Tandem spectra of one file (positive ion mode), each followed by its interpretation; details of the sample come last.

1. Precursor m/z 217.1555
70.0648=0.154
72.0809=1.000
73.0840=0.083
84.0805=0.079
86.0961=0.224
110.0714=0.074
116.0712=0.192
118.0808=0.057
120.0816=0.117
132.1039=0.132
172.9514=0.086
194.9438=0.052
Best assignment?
Likely formula C10H20N2O3 ([M+H]+, ion C10H21N2O3+). (p = 0.84). Observed at 0.9 min.
Peaks:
  70.0648 C4H8N+
  72.0809 C4H10N+
  84.0805 C5H10N+
  86.0961 C5H12N+
  116.0712 C5H10NO2+
  120.0816 C8H10N+

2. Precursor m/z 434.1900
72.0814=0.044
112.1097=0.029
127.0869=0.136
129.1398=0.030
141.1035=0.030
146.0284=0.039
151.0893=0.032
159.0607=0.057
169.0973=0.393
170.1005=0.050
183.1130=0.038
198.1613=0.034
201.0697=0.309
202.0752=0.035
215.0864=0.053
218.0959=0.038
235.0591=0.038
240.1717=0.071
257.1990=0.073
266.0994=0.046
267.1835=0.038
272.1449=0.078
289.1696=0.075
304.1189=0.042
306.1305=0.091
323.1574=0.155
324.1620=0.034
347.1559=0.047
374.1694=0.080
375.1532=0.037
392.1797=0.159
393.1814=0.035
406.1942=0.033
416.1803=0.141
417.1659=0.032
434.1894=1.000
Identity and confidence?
Likely formula C17H31N5O4S2 ([M+H]+, ion C17H32N5O4S2+). (p = 0.84). Observed at 0.9 min.
Peaks:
  72.0814 C4H10N+
  127.0869 C6H11N2O+
  129.1398 C7H17N2+
  141.1035 C7H13N2O+
  146.0284 C5H8NO2S+
  159.0607 C6H11N2OS+
  169.0973 C8H13N2O2+
  198.1613 C10H20N3O+
  201.0697 C8H13N2O2S+
  218.0959 C8H16N3O2S+
  240.1717 C12H22N3O2+
  257.1990 C12H25N4O2+
  267.1835 C13H23N4O2+
  272.1449 C12H22N3O2S+
  347.1559 C17H23N4O2S+
  374.1694 C15H28N5O2S2+
  375.1532 C15H27N4O3S2+
  392.1797 C15H30N5O3S2+
  406.1942 C16H32N5O3S2+
  416.1803 C17H30N5O3S2+
  417.1659 C17H29N4O4S2+
  434.1894 C17H32N5O4S2+ precursor

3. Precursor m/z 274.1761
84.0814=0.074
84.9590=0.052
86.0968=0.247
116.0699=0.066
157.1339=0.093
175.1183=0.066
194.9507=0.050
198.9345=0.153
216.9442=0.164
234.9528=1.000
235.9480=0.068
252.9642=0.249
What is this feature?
By mass alone: 86.0968 C5H12N+, 84.0814 C5H10N+. Possible markers: 86.0968 (leucine or isoleucine immonium). Observed at 1.5 min.

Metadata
Sample origin: Mus musculus
Instrument: maXis
Preparation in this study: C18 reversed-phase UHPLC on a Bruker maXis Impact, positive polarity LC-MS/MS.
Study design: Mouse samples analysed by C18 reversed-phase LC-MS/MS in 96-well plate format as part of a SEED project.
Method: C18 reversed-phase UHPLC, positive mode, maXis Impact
Project: SEED - select analysis files
Keywords: SEED
MassIVE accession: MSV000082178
